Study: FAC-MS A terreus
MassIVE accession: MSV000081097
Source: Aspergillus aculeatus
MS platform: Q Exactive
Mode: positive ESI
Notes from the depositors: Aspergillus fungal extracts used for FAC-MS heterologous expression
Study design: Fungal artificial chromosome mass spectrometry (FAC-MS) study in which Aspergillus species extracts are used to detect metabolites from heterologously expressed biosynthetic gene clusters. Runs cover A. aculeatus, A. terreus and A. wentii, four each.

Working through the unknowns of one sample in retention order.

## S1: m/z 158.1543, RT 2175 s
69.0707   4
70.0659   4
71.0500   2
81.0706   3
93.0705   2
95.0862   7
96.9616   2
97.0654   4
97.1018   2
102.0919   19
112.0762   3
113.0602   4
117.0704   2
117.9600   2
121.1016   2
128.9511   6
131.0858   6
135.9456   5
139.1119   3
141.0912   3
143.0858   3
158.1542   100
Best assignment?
Small ions: 102.0919 C5H12NO+, 97.1018 C7H13+, 71.0500 C4H7O+, 70.0659 C4H8N+, 69.0707 C5H9+. Commonly read as 70.0659 (proline immonium), though other structures fit.

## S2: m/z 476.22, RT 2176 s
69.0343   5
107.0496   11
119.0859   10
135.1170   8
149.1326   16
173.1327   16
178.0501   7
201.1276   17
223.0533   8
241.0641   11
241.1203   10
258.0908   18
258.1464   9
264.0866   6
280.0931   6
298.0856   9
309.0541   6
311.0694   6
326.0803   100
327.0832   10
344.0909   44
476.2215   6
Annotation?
Small ions: 149.1326 C11H17+, 119.0859 C9H11+, 107.0496 C7H7O+, 69.0343 C4H5O+.

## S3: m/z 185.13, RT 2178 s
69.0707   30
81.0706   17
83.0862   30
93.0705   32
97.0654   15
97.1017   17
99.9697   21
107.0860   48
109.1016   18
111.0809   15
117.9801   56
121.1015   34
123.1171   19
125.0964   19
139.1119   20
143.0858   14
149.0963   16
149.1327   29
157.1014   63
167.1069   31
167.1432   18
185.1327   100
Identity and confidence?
Possibly a dimer of the ion at 93.0705. Small ions: 149.1327 C11H17+, 123.1171 C9H15+, 121.1015 C9H13+, 111.0809 C7H11O+, 109.1016 C8H13+, 107.0860 C8H11+, 97.1017 C7H13+, 97.0654 C6H9O+, 93.0705 C7H9+, 83.0862 C6H11+, 81.0706 C6H9+, 69.0707 C5H9+.
